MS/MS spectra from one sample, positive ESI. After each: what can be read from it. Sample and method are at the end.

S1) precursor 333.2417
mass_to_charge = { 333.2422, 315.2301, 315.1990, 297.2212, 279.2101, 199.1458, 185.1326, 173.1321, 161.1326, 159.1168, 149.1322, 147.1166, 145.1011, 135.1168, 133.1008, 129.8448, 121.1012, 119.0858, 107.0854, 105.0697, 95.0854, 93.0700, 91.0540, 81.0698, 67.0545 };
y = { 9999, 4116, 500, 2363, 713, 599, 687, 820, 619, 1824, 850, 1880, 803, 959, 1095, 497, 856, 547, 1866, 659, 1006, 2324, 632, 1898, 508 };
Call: Ion C21H33O3+, likely [M+H]+ of C21H32O3; structure open. Class: Steroids and steroid derivatives. Estimated probability 0.86. RT 238 s.
Candidates for C21H32O3 [M+H]+, with the chance of each: 0.30 Alfaxalone, CC(=O)C1CCC2C3CCC4CC(O)CCC4(C)C3C(=O)CC12C; 0.13 CC(=O)C1=CCC2C3CCC4CC(O)C(O)CC4(C)C3CCC12C; 0.12 21-Hydroxypregnenolone, CC12CCC(O)CC1=CCC1C2CCC2(C)C(C(=O)CO)CCC12; 0.08 CC(=O)C1CCC2C3CC(O)=C4CC(O)CCC4(C)C3CCC12C; 0.37 not listed
Peak formulas, by exact mass: 67.0545: C5H7+; 81.0698: C6H9+; 91.0540: C7H7+; 93.0700: C7H9+; 95.0854: C7H11+; 105.0697: C8H9+; 107.0854: C8H11+; 119.0858: C9H11+; 121.1012: C9H13+; 133.1008: C10H13+; 135.1168: C10H15+; 145.1011: C11H13+; 147.1166: C11H15+; 149.1322: C11H17+; 159.1168: C12H15+; 161.1326: C12H17+; 173.1321: C13H17+; 185.1326: C14H17+; 279.2101: C21H27+; 297.2212: C21H29O+; 333.2422: precursor

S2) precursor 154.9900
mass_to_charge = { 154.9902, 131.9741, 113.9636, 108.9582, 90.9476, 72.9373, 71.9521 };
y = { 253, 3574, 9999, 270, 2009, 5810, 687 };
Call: Reads as inorganic or metal-containing ion. Estimated probability 0.80. RT 225 s.

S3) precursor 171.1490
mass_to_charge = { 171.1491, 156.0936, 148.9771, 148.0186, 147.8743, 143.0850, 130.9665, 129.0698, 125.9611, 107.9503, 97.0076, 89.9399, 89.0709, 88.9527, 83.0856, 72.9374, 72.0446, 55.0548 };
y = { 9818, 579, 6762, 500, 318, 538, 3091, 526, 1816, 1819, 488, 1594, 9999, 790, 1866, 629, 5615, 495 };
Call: [M+H]+ of C9H18N2O; best candidate, uncertain: 3-Cyclohexyl-1,1-dimethylurea, CN(C)C(=O)NC1CCCCC1. Estimated probability 0.60. RT 240 s.
Candidates for C9H18N2O [M+H]+, with the chance of each: 0.60 3-Cyclohexyl-1,1-dimethylurea, CN(C)C(=O)NC1CCCCC1; 0.40 not listed
Peak formulas, by exact mass: 55.0548: C4H7+; 72.0446: C3H6NO+; 83.0856: C6H11+; 89.0709: C3H9N2O+; 171.1491: precursor

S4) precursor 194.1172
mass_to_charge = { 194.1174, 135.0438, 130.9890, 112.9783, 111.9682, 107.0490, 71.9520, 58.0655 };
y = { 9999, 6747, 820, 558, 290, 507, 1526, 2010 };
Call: Ion C11H16NO2+, likely [M]+ of C11H16NO2; structure open. Estimated probability 0.81. RT 222 s.
Candidates for C11H16NO2 [M]+, with the chance of each: 0.48 (4-carboxyphenyl)methyl-trimethylazanium, C[N+](C)(C)Cc1ccc(C(=O)O)cc1; 0.03 (3-carboxyphenyl)methyl-trimethylazanium, C[N+](C)(C)Cc1cccc(C(=O)O)c1; 0.49 not listed
Peak formulas, by exact mass: 58.0655: C3H8N+; 107.0490: C7H7O+; 135.0438: C8H7O2+; 194.1174: precursor

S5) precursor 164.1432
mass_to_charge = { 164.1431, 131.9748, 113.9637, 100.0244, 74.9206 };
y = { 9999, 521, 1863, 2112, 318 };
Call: The ion is C11H18N+. A better scan would help confirm this. RT 221 s.

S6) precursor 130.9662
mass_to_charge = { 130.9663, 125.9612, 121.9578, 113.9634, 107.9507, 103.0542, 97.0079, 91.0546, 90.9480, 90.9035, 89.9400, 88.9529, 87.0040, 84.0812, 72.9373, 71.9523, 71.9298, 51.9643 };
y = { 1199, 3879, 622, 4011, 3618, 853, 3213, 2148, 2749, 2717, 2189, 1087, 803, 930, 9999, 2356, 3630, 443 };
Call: Reads as inorganic or metal-containing ion. Estimated probability 0.80. RT 238 s.

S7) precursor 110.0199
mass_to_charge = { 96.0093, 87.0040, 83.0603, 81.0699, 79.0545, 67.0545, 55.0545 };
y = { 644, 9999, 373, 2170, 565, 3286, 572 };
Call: Probably not a sample metabolite as such: magnesium adduct ion, MgC2H4N3O+. A better scan would help confirm this. Estimated probability 0.90. RT 227 s.

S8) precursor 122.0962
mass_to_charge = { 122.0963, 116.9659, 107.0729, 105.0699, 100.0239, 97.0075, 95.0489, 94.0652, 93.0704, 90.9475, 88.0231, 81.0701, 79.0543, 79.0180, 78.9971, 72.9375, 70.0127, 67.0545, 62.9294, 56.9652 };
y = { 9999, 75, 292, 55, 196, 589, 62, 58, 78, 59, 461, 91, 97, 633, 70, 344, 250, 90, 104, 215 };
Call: The ion is C8H12N+. A better scan would help confirm this. RT 234 s.

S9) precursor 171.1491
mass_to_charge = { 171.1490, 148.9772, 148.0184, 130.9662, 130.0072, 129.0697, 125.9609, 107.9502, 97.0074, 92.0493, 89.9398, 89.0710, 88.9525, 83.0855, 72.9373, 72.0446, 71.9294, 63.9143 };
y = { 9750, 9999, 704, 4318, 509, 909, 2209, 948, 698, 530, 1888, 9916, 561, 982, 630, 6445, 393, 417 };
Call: Ion formula probably C9H19N2O+. RT 209 s.

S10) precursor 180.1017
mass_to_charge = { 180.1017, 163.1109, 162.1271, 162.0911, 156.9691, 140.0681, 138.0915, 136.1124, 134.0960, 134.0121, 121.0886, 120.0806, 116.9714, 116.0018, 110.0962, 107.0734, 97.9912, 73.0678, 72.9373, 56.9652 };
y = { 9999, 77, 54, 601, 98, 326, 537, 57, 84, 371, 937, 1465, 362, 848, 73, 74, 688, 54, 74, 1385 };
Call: The ion is C10H14NO2+. RT 239 s.

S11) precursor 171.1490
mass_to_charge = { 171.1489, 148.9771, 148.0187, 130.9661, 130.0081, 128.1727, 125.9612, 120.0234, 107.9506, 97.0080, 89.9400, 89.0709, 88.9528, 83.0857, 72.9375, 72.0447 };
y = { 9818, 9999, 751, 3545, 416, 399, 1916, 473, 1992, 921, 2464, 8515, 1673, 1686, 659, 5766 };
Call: Ion formula probably C9H19N2O+. RT 219 s.

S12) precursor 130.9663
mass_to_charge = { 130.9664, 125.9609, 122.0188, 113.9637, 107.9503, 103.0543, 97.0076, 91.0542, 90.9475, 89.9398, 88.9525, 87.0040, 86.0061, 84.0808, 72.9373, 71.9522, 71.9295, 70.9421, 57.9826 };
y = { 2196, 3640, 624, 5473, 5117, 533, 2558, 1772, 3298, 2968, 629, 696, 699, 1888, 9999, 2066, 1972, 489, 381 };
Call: Reads as inorganic or metal-containing ion. Estimated probability 0.80. RT 210 s.

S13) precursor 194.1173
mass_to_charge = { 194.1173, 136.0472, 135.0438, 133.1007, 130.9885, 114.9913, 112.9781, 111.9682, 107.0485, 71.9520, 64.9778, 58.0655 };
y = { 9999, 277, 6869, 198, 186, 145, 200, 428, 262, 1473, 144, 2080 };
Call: Ion C11H16NO2+, likely [M]+ of C11H16NO2; structure open. Estimated probability 0.80. RT 243 s.
Candidates for C11H16NO2 [M]+, with the chance of each: 0.48 (4-carboxyphenyl)methyl-trimethylazanium, C[N+](C)(C)Cc1ccc(C(=O)O)cc1; 0.03 (3-carboxyphenyl)methyl-trimethylazanium, C[N+](C)(C)Cc1cccc(C(=O)O)c1; 0.49 not listed
Peak formulas, by exact mass: 58.0655: C3H8N+; 135.0438: C8H7O2+; 194.1173: precursor

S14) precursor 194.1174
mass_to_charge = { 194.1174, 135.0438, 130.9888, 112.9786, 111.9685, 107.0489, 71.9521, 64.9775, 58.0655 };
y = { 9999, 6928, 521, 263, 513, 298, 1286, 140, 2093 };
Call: Ion C11H16NO2+, likely [M]+ of C11H16NO2; structure open. Estimated probability 0.80. RT 211 s.
Candidates for C11H16NO2 [M]+, with the chance of each: 0.48 (4-carboxyphenyl)methyl-trimethylazanium, C[N+](C)(C)Cc1ccc(C(=O)O)cc1; 0.03 (3-carboxyphenyl)methyl-trimethylazanium, C[N+](C)(C)Cc1cccc(C(=O)O)c1; 0.49 not listed
Peak formulas, by exact mass: 58.0655: C3H8N+; 107.0489: C7H7O+; 135.0438: C8H7O2+; 194.1174: precursor

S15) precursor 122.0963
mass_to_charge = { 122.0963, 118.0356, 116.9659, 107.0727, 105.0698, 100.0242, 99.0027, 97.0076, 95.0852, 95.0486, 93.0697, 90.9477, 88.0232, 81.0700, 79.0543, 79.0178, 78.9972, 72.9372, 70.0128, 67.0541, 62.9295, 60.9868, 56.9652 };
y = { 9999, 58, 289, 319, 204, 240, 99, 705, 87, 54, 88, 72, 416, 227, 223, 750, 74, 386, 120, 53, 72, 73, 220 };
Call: The ion is C8H12N+. A better scan would help confirm this. RT 211 s.

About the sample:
Organism: Rattus
Instrument: Q Exactive
Preparation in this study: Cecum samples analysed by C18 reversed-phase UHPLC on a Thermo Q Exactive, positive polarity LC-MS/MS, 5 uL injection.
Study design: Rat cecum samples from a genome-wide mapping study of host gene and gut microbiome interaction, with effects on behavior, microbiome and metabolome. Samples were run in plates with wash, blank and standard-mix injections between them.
This injection: method: C18 reversed-phase UHPLC, Q Exactive, positive mode; material: cecum
Dataset: SEED - Rat Cecum
